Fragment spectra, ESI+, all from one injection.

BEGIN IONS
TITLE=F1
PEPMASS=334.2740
67.0549 44 C5H7+
71.0861 90 C5H11+
72.0452 361 C3H6NO+
93.0702 85 C7H9+
95.0859 140 C7H11+
107.0857 85 C8H11+
109.0651 76 C7H9O+
114.0914 74 C6H12NO+
128.1075 64 C7H14NO+
133.1013 98 C10H13+
165.1274 744 C11H17O+
182.1538 78 C11H20NO+
236.2005 170 C15H26NO+ (loss of C6H10O)
334.2739 999 precursor
END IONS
Tentative composition C21H36NO2+. Confidence 0.63. Energy setting: 27.5.

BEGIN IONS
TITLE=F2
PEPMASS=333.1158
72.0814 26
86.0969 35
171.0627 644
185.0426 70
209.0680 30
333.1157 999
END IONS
Neutral losses: C6H10O5 to 171.0627. Small ions: 86.0969 C5H12N+. Energy setting: 27.5.

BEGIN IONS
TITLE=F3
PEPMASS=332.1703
69.0343 109 C4H5O+
85.0291 999 C4H5O2+
97.0290 247 C5H5O2+
107.0495 500 C7H7O+
109.0287 86 C6H5O2+
127.0391 188 C6H7O3+
135.0806 248 C9H11O+
145.0495 282 C6H9O4+
173.0598 79 C11H9O2+
173.1283 90
201.0914 67 C13H13O2+
219.1015 230 C13H15O3+
243.1017 90 C15H15O3+ (loss of H11NO4)
261.1120 171 C15H17O4+ (loss of H9NO3)
END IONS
Tentatively OCCCc1ccc(OC2OC(CO)C(O)C(O)C2O)cc1 or a related isomer (C15H22O7, [M+NH4]+). Confidence 0.52. Energy setting: 27.5.
Possible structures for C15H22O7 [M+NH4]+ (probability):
- OCCCc1ccc(OC2OC(CO)C(O)C(O)C2O)cc1 (0.24)
- OCC1OC(OCCCc2ccc(O)cc2)C(O)C(O)C1O (0.04)
- something else (0.72)

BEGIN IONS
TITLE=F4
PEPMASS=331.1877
61.9902 8
91.0551 11 C7H7+
105.0340 15 C7H5O+
107.0857 8 C8H11+
109.1017 16 C8H13+
133.1008 14 C10H13+
163.0748 11 C10H11O2+
179.0700 39 C10H11O3+
203.9992 7
230.8628 8
290.8349 9
331.1879 999 precursor
END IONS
Tentative composition C18H28NaO4+. Confidence 0.57. Energy setting: 27.5.

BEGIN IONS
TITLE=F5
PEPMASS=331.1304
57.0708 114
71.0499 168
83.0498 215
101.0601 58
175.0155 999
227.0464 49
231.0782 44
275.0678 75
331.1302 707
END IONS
Small ions: 101.0601 C5H9O2+. Ranked ion formulas (unconfirmed): C15H24O6P+, score 0.48; C20H20NaO3+, score 0.13. Energy setting: 27.5.

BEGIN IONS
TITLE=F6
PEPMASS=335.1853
71.0499 23 C4H7O+
145.1015 21 C11H13+
157.1011 26 C12H13+
159.1171 24 C12H15+
169.1015 40 C13H13+
183.1165 27 C14H15+
187.1120 28 C13H15O+
195.1172 28
211.1120 23
249.1121 97 C14H17O4+ (loss of C5H10O)
271.1692 23 C18H23O2+ (loss of CH2O2 + H2O)
289.1792 49 C18H25O3+ (loss of CH2O2)
317.1746 47 C19H25O4+ (loss of H2O)
335.1852 999 precursor
END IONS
C19H27O5+; most likely C19H26O5 as [M+H]+. No structure assigned. Confidence 0.83. Energy setting: 27.5.

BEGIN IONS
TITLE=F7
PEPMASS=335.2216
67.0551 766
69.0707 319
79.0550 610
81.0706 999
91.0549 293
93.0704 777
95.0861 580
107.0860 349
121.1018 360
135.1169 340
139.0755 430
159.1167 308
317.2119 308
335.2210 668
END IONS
Neutral losses: H2O to 317.2119. Small ions: 159.1167 C12H15+, 139.0755 C8H11O2+, 135.1169 C10H15+, 121.1018 C9H13+, 107.0860 C8H11+, 95.0861 C7H11+, 93.0704 C7H9+. Energy setting: 27.5.

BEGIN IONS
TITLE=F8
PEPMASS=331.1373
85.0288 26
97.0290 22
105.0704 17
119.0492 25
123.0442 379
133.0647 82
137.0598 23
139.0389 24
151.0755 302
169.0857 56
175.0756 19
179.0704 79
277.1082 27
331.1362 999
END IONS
Neutral losses: C6H10O5 to 169.0857. Small ions: 151.0755 C9H11O2+, 139.0389 C7H7O3+, 137.0598 C8H9O2+, 123.0442 C7H7O2+, 97.0290 C5H5O2+, 85.0288 C4H5O2+. Ranked ion formulas (unconfirmed): C19H23O3S+, score 0.13; C13H24NaO8+, score 0.10. Energy setting: 27.5.

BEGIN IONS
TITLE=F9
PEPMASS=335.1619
67.0549 25 C5H7+
95.0858 31 C7H11+
131.9292 19
224.9657 15
270.0571 16
335.1614 999 precursor
END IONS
Tentative composition C20H24NaO3+. Confidence 0.52. Energy setting: 27.5.

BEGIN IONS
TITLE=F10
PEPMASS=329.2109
107.0856 37 C8H11+
119.0856 49 C9H11+
121.1011 36 C9H13+
131.0853 43 C10H11+
133.1008 42 C10H13+
147.0802 37 C10H11O+
159.1170 63 C12H15+
173.0957 66 C12H13O+
173.1325 84 C13H17+
187.1113 43 C13H15O+
293.1890 49
300.1715 41 C19H24O3+•
311.1998 198
329.2106 999 precursor
END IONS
The ion is C21H29O3+. Confidence 1.00. Energy setting: 27.5.

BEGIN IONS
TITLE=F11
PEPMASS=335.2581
55.0553 126 C4H7+
57.0344 160 C3H5O+
67.0551 404 C5H7+
69.0706 114 C5H9+
79.0550 152 C6H7+
81.0706 449 C6H9+
91.0545 97 C7H7+
93.0704 331 C7H9+
95.0861 306 C7H11+
107.0860 127 C8H11+
109.1015 123 C8H13+
121.1013 97 C9H13+
123.1169 69 C9H15+
335.2576 999 precursor
END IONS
A weak lead: MG 18:3, C21H36O4, [M+H-H2O]+. Confidence 0.59. Energy setting: 27.5.

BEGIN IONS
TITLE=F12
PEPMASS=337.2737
55.0552 189 C4H7+
57.0344 164 C3H5O+
67.0551 410 C5H7+
69.0707 269 C5H9+
79.0549 80 C6H7+
81.0706 428 C6H9+
83.0862 138 C6H11+
91.0549 74 C7H7+
93.0704 112 C7H9+
95.0860 296 C7H11+
97.1016 57 C7H13+
107.0859 74 C8H11+
109.1015 105 C8H13+
337.2735 999 precursor
END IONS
Probably MG 18:2, C21H38O4, as [M+H-H2O]+. Confidence 0.70. Energy setting: 27.5.

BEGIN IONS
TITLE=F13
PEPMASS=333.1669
132.0445 82 C8H6NO+
230.0931 62 C12H12N3O2+
245.0920 208 C13H13N2O3+ (loss of C2H8N4)
259.1187 608 C13H15N4O2+ (loss of C2H6N2O)
284.1137 133 C14H14N5O2+ (loss of CH7NO)
291.1451 809 C14H19N4O3+ (loss of CH2N2)
302.1246 452 C14H16N5O3+ (loss of CH5N)
318.0371 57
333.1671 999 precursor
END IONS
Tentative composition C15H21N6O3+. Confidence 0.71. Energy setting: 27.5.

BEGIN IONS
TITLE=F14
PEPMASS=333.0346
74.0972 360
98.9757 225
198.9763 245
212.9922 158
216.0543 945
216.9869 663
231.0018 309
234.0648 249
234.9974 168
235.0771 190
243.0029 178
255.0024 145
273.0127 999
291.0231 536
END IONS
Neutral losses: C2H2O to 291.0231, C2H4O2 to 273.0127. Energy setting: 27.5.

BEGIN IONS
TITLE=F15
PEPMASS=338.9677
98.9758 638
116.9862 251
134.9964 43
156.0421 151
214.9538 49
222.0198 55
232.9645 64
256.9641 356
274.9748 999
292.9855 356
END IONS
Likely inorganic or metal-containing ion. Confidence 0.80. Energy setting: 27.5.

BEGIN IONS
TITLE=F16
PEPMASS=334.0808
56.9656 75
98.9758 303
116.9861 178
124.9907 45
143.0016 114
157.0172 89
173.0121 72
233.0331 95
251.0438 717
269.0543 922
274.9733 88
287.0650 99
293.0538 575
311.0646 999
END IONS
Likely calcium adduct ion: CaC11H20NO8+. Confidence 0.66. Energy setting: 27.5.

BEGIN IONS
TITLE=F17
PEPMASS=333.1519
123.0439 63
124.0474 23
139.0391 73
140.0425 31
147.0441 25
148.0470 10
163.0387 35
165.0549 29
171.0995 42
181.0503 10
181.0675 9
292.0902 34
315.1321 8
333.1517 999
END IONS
Neutral losses: C6H10O5 to 171.0995. Small ions: 139.0391 C7H7O3+, 123.0439 C7H7O2+. Ranked ion formulas (unconfirmed): C13H26NaO8+, score 0.16. Energy setting: 27.5.

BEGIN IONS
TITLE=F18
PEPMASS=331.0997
169.0472 605 C6H10NaO4+
185.0425 76 C6H10NaO5+
331.0998 999 precursor
END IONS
C12H20NaO9+; most likely C12H20O9 as [M+Na]+. No structure assigned. Confidence 0.79. Energy setting: 27.5.

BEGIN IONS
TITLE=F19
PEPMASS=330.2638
55.0552 254 C4H7+
67.0551 144 C5H7+
69.0708 55 C5H9+
79.0549 94 C6H7+
81.0704 117 C6H9+
83.0862 349 C6H11+
97.1017 931 C7H13+
107.0859 257 C8H11+
125.0963 999 C8H13O+
151.1117 54 C10H15O+
171.1014 204 C9H15O3+
189.1121 736 C9H17O4+
277.2161 538 C18H29O2+ (loss of 2 H2O + NH3)
295.2263 374 C18H31O3+ (loss of H2O + NH3)
END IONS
C18H36NO4+; most likely C18H32O4 as [M+NH4]+. No structure assigned. Likely class: Fatty Acyls. Confidence 0.73. Energy setting: 27.5.
Possible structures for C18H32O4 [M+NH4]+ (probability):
- 9-[(Z)-non-2-enoxy]-9-oxononanoic acid, CCCCCCC=CCOC(=O)CCCCCCCC(=O)O (0.49)
- something else (0.51)

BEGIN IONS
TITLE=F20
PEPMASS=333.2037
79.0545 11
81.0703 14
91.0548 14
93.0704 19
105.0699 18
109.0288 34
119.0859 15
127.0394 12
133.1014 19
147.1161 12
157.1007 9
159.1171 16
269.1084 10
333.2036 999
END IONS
Small ions: 133.1014 C10H13+, 127.0394 C6H7O3+, 119.0859 C9H11+, 109.0288 C6H5O2+, 105.0699 C8H9+, 93.0704 C7H9+, 91.0548 C7H7+, 81.0703 C6H9+, 79.0545 C6H7+. Ranked ion formulas (unconfirmed): C18H30NaO4+, score 0.38. Energy setting: 27.5.

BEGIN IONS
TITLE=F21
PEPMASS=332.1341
57.0344 73 C3H5O+
69.0344 68 C4H5O+
85.0290 159 C4H5O2+
108.0812 999 C7H10N+
109.0287 96 C6H5O2+
134.0603 71 C8H8NO+
136.0758 136 C8H10NO+
152.0707 767 C8H10NO2+
223.0651 124
232.0704 110
269.0529 69
311.0990 173
314.1237 247 C14H20NO7+ (loss of H2O)
332.1342 753 precursor
END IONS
Tentatively Pyridoxine + O-Hex, Cc1ncc(COC2OC(CO)C(O)C(O)C2O)c(CO)c1O or a related isomer (C14H21NO8, [M+H]+). Likely class: Pyridines and derivatives. Confidence 0.65. Energy setting: 27.5.
Possible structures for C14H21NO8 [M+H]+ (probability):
- Pyridoxine + O-Hex, Cc1ncc(COC2OC(CO)C(O)C(O)C2O)c(CO)c1O (0.23)
- Cc1ncc(COCC2OC(O)C(O)C(O)C2O)c(CO)c1O (0.06)
- Cc1ncc(COC2(CO)OC(CO)C(O)C2O)c(CO)c1O (0.04)
- something else (0.67)

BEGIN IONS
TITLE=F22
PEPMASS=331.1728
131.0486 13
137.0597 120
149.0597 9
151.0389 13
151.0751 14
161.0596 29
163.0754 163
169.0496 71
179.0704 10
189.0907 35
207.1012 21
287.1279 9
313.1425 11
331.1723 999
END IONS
Ranked ion formulas (unconfirmed): C14H28NaO7+, score 0.18. Energy setting: 27.5.

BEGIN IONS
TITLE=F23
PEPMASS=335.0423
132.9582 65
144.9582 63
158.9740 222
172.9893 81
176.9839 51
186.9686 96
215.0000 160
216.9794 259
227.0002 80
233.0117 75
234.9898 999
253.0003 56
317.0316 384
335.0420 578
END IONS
Neutral losses: H2O to 317.0316. Ranked ion formulas (unconfirmed): C10H18NaO7P2+, score 0.09. Energy setting: 27.5.

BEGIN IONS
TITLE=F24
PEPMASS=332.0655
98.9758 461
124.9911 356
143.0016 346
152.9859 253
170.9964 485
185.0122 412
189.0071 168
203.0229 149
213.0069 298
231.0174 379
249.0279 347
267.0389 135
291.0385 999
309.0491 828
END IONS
Likely calcium adduct ion: CaC11H18NO8+. Confidence 0.76. Energy setting: 27.5.

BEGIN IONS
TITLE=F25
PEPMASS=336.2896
69.0705 36 C5H9+
71.0863 113 C5H11+
72.0452 133 C3H6NO+
81.0704 48 C6H9+
93.0703 44 C7H9+
95.0859 50 C7H11+
99.0808 54 C6H11O+
109.1014 38 C8H13+
114.0915 42 C6H12NO+
128.1069 42 C7H14NO+
165.1274 86 C11H17O+
238.2167 121 C15H28NO+ (loss of C6H10O)
291.2313 73 C19H31O2+ (loss of C2H7N)
336.2896 999 precursor
END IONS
C21H38NO2+; most likely C21H37NO2 as [M+H]+. No structure assigned. Confidence 0.71. Energy setting: 27.5.

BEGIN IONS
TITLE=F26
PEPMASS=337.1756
122.0603 49 C7H8NO+
164.0704 27 C9H10NO2+
174.0910 25 C11H12NO+
180.1019 50 C10H14NO2+
213.1028 25
224.1069 33 C15H14NO+
229.1333 132 C14H17N2O+
256.1325 27 C16H18NO2+ (loss of CH7NO3)
273.1595 36 C16H21N2O2+ (loss of CH2O2 + H2O)
286.1311 71 C16H18N2O3+•
289.1548 68 C16H21N2O3+ (loss of CH4O2)
301.1545 571 C17H21N2O3+ (loss of 2 H2O)
319.1642 268
337.1753 999 precursor
END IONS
C17H25N2O5+; most likely C17H24N2O5 as [M+H]+. No structure assigned. Confidence 0.84. Energy setting: 27.5.

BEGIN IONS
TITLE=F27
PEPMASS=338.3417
55.0551 144 C4H7+
57.0708 250 C4H9+
69.0707 403 C5H9+
71.0864 189 C5H11+
81.0707 152 C6H9+
83.0862 408 C6H11+
95.0860 173 C7H11+
97.1018 265 C7H13+
111.0808 109 C7H11O+
111.1172 105 C8H15+
121.1015 112 C9H13+
135.1167 112 C10H15+
321.3143 157
338.3415 999 precursor
END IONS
A weak lead: FA 22:1 amide, C22H43NO, [M+H]+. Confidence 0.58. Energy setting: 27.5.

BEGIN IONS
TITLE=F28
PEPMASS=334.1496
85.0292 46 C4H5O2+
110.0604 76
137.0598 999 C8H9O2+
172.0966 59 C8H14NO3+
END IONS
[M+NH4]+ of C14H20O8; probably 2-Hydroxy-4-(2-hydroxyethyl)phenyl-beta-D-glucopyranoside, OCCc1ccc(OC2OC(CO)C(O)C(O)C2O)c(O)c1 or a near isomer. Likely class: Organooxygen compounds. Confidence 0.72. Energy setting: 27.5.
Possible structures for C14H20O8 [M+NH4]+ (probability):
- 2-Hydroxy-4-(2-hydroxyethyl)phenyl-beta-D-glucopyranoside, OCCc1ccc(OC2OC(CO)C(O)C(O)C2O)c(O)c1 (0.11)
- Hydroxytyrosol 1-O-glucoside, OCC1OC(OCCc2ccc(O)c(O)c2)C(O)C(O)C1O (0.08)
- Cimidahurinine, OCCc1ccc(O)c(OC2OC(CO)C(O)C(O)C2O)c1 (0.05)
- something else (0.76)

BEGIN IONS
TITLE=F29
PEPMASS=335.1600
124.0393 52 C6H6NO2+
138.0914 431 C8H12NO+
140.0706 57 C7H10NO2+
153.0547 79 C8H9O3+
154.0866 103 C8H12NO2+
166.0496 59 C8H8NO3+
168.0654 182 C8H10NO3+
214.1234 67 C14H16NO+
241.1335 150 C15H17N2O+ (loss of C2H6O4)
242.1172 104 C15H16NO2+ (loss of C2H7NO3)
259.1441 790 C15H19N2O2+ (loss of C2H4O3)
260.1283 290 C15H18NO3+ (loss of C2H5NO2)
287.1389 267 C16H19N2O3+ (loss of CH4O2)
305.1496 999 C16H21N2O4+ (loss of CH2O)
END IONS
Tentative composition C17H23N2O5+. The call may need more than this one scan. Confidence 0.58. Energy setting: 27.5.

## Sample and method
Species named by the depositors: Taxus wallichiana var. chinensis
MS platform: Q Exactive
Dataset: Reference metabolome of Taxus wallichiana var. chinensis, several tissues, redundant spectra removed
